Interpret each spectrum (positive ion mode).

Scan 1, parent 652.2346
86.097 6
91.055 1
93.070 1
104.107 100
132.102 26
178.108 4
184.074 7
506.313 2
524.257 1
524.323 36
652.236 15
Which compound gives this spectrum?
By mass alone: 132.102 C6H14NO2+, 104.107 C5H14NO+, 86.097 C5H12N+. Commonly read as 104.107 (choline), though other structures fit. Formula: undetermined. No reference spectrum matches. It comes off at 485 s.

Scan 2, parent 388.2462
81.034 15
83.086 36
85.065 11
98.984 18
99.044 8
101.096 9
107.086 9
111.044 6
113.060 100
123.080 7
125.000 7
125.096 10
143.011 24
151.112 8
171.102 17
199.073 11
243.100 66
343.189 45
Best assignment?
Ion C16H39NO7P+, likely [M+NH4]+ of C16H35O7P; structure open. This scan alone may not settle the call. It comes off at 485 s.
Peak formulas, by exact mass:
81.034 C5H5O+
83.086 C6H11+
85.065 C5H9O+
98.984 H4O4P+
99.044 C5H7O2+
101.096 C6H13O+
107.086 C8H11+
111.044 C6H7O2+
113.060 C6H9O2+
123.080 C8H11O+
125.000 C2H6O4P+
125.096 C8H13O+
143.011 C2H8O5P+
151.112 C10H15O+
171.102 C9H15O3+
199.073 C6H16O5P+
243.100 C8H20O6P+
343.189 C14H32O7P+ loss of C2H7N

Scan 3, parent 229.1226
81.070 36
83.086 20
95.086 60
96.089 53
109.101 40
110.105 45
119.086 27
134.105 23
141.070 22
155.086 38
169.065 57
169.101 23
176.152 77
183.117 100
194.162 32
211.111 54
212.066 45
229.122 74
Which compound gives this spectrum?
Ion C15H17O2+, likely [M+H]+ of C15H16O2; structure open. It comes off at 485 s.
Peak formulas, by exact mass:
81.070 C6H9+
83.086 C6H11+
95.086 C7H11+
109.101 C8H13+
119.086 C9H11+
141.070 C11H9+ loss of C4H8O2
155.086 C12H11+ loss of C3H6O2
169.065 C12H9O+ loss of C3H8O
169.101 C13H13+ loss of C2H4O2
183.117 C14H15+ loss of CH2O2
211.111 C15H15O+ loss of H2O
229.122 C15H17O2+ (precursor)

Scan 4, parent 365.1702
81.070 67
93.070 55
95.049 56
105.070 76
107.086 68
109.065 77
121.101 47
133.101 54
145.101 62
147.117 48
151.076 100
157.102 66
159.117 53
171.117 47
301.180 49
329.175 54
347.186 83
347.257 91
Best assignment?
Tentatively bis(2-butoxyethyl) 2-hydroxyethyl phosphate, CCCCOCCOP(=O)(OCCO)OCCOCCCC (C14H31O7P, [M+Na]+). Likely class: Organic phosphoric acids and derivatives. This ion alone may not settle the call. It comes off at 486 s.
Peak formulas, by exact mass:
81.070 C6H9+
93.070 C7H9+
95.049 C6H7O+
105.070 C8H9+
107.086 C8H11+
109.065 C7H9O+
121.101 C9H13+
133.101 C10H13+
145.101 C11H13+
147.117 C11H15+
151.076 C9H11O2+
157.102 C12H13+
159.117 C12H15+
171.117 C13H15+

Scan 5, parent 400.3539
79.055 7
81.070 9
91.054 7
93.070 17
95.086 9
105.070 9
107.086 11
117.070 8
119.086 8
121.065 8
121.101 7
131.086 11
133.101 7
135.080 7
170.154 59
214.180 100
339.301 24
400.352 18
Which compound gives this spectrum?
Ion C22H46N3O3+, likely [M+H]+ of C22H45N3O3; structure open. It comes off at 487 s.
Possible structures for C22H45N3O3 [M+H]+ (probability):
CCCCCCCC(=O)NCCN(CCO)CCNC(=O)CCCCCCC 25%
other 75%
Peak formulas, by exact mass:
79.055 C6H7+
81.070 C6H9+
91.054 C7H7+
93.070 C7H9+
95.086 C7H11+
105.070 C8H9+
107.086 C8H11+
117.070 C9H9+
119.086 C9H11+
121.065 C8H9O+
121.101 C9H13+
131.086 C10H11+
133.101 C10H13+
135.080 C9H11O+
170.154 C10H20NO+
214.180 C12H24NO2+
339.301 C20H39N2O2+ loss of C2H7NO
400.352 C22H46N3O3+ (precursor)

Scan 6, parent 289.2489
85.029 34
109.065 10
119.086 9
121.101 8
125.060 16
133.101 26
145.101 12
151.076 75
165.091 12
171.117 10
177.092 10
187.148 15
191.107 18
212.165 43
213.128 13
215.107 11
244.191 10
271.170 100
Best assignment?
Best ion formula, uncertain: C15H33N2O3+. This scan alone may not settle the call. It comes off at 490 s.
Peak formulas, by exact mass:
85.029 C4H5O2+
109.065 C7H9O+
119.086 C9H11+
121.101 C9H13+
125.060 C7H9O2+
133.101 C10H13+
145.101 C11H13+
151.076 C9H11O2+
212.165 C12H22NO2+ loss of C3H11NO
244.191 C13H26NO3+ loss of C2H7N

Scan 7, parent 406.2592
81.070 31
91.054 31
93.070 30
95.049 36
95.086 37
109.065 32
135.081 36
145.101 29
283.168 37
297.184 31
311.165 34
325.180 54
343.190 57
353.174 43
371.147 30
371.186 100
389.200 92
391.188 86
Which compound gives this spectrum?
Best ion formula, uncertain: C23H36NO5+. It comes off at 493 s.
Possible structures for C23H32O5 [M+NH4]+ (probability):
Bimatoprost Acid, O=C(O)CCCC=CCC1C(O)CC(O)C1C=CC(O)CCc1ccccc1 16%
other 84%
Peak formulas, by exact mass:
81.070 C6H9+
91.054 C7H7+
93.070 C7H9+
95.049 C6H7O+
95.086 C7H11+
109.065 C7H9O+
135.081 C9H11O+
145.101 C11H13+
311.165 C20H23O3+ loss of C3H13NO2
325.180 C21H25O3+ loss of C2H11NO2

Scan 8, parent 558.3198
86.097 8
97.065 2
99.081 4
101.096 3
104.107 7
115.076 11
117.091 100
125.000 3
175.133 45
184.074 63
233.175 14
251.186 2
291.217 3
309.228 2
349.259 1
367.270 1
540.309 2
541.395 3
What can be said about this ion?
A weak lead: LPC 20:5;O, C28H48NO8P, [M+H]+. It comes off at 493 s.
Peak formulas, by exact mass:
86.097 C5H12N+
104.107 C5H14NO+
115.076 C6H11O2+
117.091 C6H13O2+
175.133 C9H19O3+
184.074 C5H15NO4P+
233.175 C12H25O4+

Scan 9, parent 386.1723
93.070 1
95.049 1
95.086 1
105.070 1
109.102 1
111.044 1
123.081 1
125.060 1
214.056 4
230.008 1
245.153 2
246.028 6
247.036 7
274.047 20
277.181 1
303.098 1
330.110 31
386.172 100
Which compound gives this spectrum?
Best ion formula, uncertain: C21H28N3S2+. It comes off at 494 s.
Peak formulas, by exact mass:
214.056 C12H10N2S+•
246.028 C12H10N2S2+•
247.036 C12H11N2S2+
274.047 C13H12N3S2+
330.110 C17H20N3S2+ loss of C4H8
386.172 C21H28N3S2+ (precursor)

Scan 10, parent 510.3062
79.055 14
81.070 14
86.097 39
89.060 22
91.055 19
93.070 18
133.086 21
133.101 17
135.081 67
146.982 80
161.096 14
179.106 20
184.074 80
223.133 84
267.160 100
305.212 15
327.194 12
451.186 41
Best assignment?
Tentative formulas, best first: C27H44NO8+, score 0.52. If C27H44NO8+: assigned ions: 305.212 C19H29O3+, 267.160 C15H23O4+, 223.133 C13H19O3+, 179.106 C11H15O2+, 161.096 C11H13O+, 135.081 C9H11O+, 133.101 C10H13+, 93.070 C7H9+, 91.055 C7H7+, 86.097 C5H12N+, 81.070 C6H9+, 79.055 C6H7+. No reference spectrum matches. It comes off at 498 s.

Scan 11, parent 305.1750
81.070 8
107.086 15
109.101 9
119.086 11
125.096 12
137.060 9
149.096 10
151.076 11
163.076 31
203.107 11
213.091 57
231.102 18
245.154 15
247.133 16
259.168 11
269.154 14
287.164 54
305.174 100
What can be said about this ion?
The ion is C18H25O4+. It comes off at 498 s.
Peak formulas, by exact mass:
81.070 C6H9+
107.086 C8H11+
109.101 C8H13+
119.086 C9H11+
125.096 C8H13O+
137.060 C8H9O2+
149.096 C10H13O+
151.076 C9H11O2+
163.076 C10H11O2+
203.107 C13H15O2+
231.102 C14H15O3+ loss of C4H10O
245.154 C16H21O2+ loss of C2H4O2
247.133 C15H19O3+ loss of C3H6O
269.154 C18H21O2+ loss of 2 H2O
287.164 C18H23O3+ loss of H2O
305.174 C18H25O4+ (precursor)

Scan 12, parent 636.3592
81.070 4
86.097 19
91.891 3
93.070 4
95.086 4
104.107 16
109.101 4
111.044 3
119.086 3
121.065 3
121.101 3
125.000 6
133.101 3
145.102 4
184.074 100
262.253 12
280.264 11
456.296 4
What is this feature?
By mass alone: 104.107 C5H14NO+, 86.097 C5H12N+. Commonly read as 104.107 (choline), though other structures fit. Formula: undetermined. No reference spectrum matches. It comes off at 501 s.

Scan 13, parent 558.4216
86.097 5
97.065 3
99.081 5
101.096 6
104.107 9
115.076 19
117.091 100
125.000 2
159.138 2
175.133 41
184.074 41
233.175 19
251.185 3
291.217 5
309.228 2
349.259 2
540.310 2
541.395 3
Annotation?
By mass alone: 117.091 C6H13O2+, 115.076 C6H11O2+, 104.107 C5H14NO+, 101.096 C6H13O+, 86.097 C5H12N+. Formula: undetermined. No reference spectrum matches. It comes off at 502 s.

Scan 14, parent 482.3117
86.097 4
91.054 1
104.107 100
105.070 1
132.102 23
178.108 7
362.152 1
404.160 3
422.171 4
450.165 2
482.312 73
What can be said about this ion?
Best ion formula, uncertain: C26H44NO7+. This scan alone may not settle the call. It comes off at 504 s.
Peak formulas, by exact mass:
104.107 C5H14NO+
132.102 C6H14NO2+
178.108 C7H16NO4+
482.312 C26H44NO7+ (precursor)

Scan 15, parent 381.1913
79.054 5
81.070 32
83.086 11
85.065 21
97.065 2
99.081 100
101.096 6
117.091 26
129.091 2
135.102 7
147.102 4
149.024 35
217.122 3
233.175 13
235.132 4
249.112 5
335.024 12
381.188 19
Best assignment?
Best ion formula, uncertain: C20H29O7+. It comes off at 505 s.
Peak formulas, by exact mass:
79.054 C6H7+
81.070 C6H9+
83.086 C6H11+
85.065 C5H9O+
99.081 C6H11O+
101.096 C6H13O+
117.091 C6H13O2+
135.102 C6H15O3+
149.024 C8H5O3+
233.175 C12H25O4+
249.112 C14H17O4+
381.188 C20H29O7+ (precursor)

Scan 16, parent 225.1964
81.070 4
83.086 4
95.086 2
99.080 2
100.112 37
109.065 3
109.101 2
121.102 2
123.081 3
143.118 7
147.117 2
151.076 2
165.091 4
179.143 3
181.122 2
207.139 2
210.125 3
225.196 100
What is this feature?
Likely Dicyclohexylurea, O=C(NC1CCCCC1)NC1CCCCC1 (C13H24N2O, [M+H]+). Likely class: Organic carbonic acids and derivatives. It comes off at 505 s.
Possible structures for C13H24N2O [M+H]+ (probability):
Dicyclohexylurea, O=C(NC1CCCCC1)NC1CCCCC1 90%
other 10%
Peak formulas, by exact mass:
81.070 C6H9+
83.086 C6H11+
95.086 C7H11+
99.080 C6H11O+
100.112 C6H14N+
109.065 C7H9O+
109.101 C8H13+
121.102 C9H13+
123.081 C8H11O+
143.118 C7H15N2O+ loss of C6H10
147.117 C11H15+ loss of C2H10N2O
179.143 C12H19O+ loss of CH6N2
225.196 C13H25N2O+ (precursor)

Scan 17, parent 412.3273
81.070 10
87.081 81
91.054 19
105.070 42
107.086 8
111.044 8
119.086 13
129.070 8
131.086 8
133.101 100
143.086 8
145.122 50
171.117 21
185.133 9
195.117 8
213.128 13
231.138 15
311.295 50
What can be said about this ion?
Ion C20H46NO7+, likely [M+NH4]+ of C20H42O7; structure open. This scan alone may not settle the call. It comes off at 507 s.
Possible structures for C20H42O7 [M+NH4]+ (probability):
CCOCC(C)OCC(C)OCC(C)OCC(C)OCC(C)OCC(C)O 34%
CCOC(C)COC(C)COC(C)COC(C)COC(C)COC(C)CO 5%
other 61%
Peak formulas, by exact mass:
81.070 C6H9+
87.081 C5H11O+
91.054 C7H7+
105.070 C8H9+
107.086 C8H11+
111.044 C6H7O2+
119.086 C9H11+
129.070 C10H9+
131.086 C10H11+
133.101 C10H13+
143.086 C11H11+
145.122 C8H17O2+
171.117 C13H15+
185.133 C14H17+

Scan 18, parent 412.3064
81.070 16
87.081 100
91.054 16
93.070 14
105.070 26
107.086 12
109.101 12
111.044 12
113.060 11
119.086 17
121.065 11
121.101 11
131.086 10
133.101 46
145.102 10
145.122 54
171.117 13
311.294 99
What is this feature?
Ion C23H42NO5+, likely [M+NH4]+ of C23H38O5; structure open. It comes off at 508 s.
Peak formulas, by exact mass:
81.070 C6H9+
87.081 C5H11O+
91.054 C7H7+
93.070 C7H9+
105.070 C8H9+
107.086 C8H11+
109.101 C8H13+
111.044 C6H7O2+
113.060 C6H9O2+
119.086 C9H11+
121.065 C8H9O+
121.101 C9H13+
131.086 C10H11+
133.101 C10H13+
145.102 C11H13+
145.122 C8H17O2+
171.117 C13H15+
311.294 C20H39O2+

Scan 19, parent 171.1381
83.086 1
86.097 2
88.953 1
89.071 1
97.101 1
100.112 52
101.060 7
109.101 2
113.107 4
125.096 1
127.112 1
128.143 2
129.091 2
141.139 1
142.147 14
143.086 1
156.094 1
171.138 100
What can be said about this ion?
Ion C10H19O2+, likely [M+H]+ of C10H18O2; structure open. It comes off at 511 s.

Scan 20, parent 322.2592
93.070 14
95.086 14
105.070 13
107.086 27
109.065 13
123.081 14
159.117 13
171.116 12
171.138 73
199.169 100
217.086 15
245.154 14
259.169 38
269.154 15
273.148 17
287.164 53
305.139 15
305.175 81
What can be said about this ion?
Ion C16H36NO5+, likely [M+NH4]+ of C16H32O5; structure open. Much of the strong signal is not assigned to this ion. It comes off at 512 s.

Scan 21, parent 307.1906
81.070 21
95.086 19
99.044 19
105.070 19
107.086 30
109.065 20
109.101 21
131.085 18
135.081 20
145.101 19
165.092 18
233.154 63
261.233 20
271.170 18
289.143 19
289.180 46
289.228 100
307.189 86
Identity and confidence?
The ion is C18H27O4+. It comes off at 512 s.
Peak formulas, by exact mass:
81.070 C6H9+
95.086 C7H11+
99.044 C5H7O2+
105.070 C8H9+
107.086 C8H11+
109.065 C7H9O+
109.101 C8H13+
131.085 C10H11+
135.081 C9H11O+
145.101 C11H13+
165.092 C10H13O2+
233.154 C15H21O2+ loss of C3H6O2
271.170 C18H23O2+ loss of 2 H2O
289.180 C18H25O3+ loss of H2O
307.189 C18H27O4+ (precursor)

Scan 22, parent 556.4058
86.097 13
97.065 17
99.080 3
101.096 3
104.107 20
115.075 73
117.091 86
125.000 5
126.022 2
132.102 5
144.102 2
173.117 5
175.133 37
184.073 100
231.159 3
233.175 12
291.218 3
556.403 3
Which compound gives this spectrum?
By mass alone: 173.117 C9H17O3+, 117.091 C6H13O2+, 115.075 C6H11O2+, 104.107 C5H14NO+, 97.065 C6H9O+, 86.097 C5H12N+. Commonly read as 104.107 (choline), though other structures fit. Formula: undetermined. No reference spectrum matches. It comes off at 514 s.

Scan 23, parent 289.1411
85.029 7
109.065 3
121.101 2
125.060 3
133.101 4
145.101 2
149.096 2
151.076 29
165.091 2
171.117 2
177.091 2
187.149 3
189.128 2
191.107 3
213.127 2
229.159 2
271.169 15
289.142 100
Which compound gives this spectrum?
Ion C15H22NaO4+, likely [M+Na]+ of C15H22O4; structure open. It comes off at 518 s.
Peak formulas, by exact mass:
85.029 C4H5O2+
109.065 C7H9O+
121.101 C9H13+
125.060 C7H9O2+
133.101 C10H13+
145.101 C11H13+
149.096 C10H13O+
151.076 C9H11O2+
165.091 C10H13O2+
171.117 C13H15+
177.091 C11H13O2+
187.149 C14H19+
189.128 C13H17O+
191.107 C12H15O2+ loss of C3H7NaO2
213.127 C15H17O+ loss of H5NaO3
289.142 C15H22NaO4+ (precursor)

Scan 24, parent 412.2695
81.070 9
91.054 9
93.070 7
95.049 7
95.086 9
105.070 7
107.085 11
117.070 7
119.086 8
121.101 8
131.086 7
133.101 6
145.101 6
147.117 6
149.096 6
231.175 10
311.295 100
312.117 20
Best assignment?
Best ion formula, uncertain: C22H38NO6+. Much of the strong signal is not assigned to this ion. It comes off at 518 s.

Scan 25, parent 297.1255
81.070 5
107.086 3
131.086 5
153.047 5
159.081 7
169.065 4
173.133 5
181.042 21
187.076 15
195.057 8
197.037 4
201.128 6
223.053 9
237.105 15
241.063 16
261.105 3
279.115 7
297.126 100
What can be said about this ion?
Best ion formula, uncertain: C16H22ClO3+. It comes off at 522 s.
Peak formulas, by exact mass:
81.070 C6H9+
107.086 C8H11+
131.086 C10H11+
153.047 C9H10Cl+
159.081 C11H11O+
173.133 C13H17+
181.042 C10H10ClO+
195.057 C11H12ClO+
197.037 C10H10ClO2+
201.128 C14H17O+ loss of C2H5ClO2
223.053 C12H12ClO2+ loss of C4H10O
237.105 C14H18ClO+ loss of C2H4O2
241.063 C12H14ClO3+ loss of C4H8
261.105 C16H18ClO+ loss of 2 H2O
279.115 C16H20ClO2+ loss of H2O
297.126 C16H22ClO3+ (precursor)

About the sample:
Source given for the study: Ocean Environmental Samples
Acquired on: Q Exactive
Sample metadata: method: Q Exactive
Project: 220420 EcoHABMBARI0421 EnvMetabOrbi
Tags: Ocean
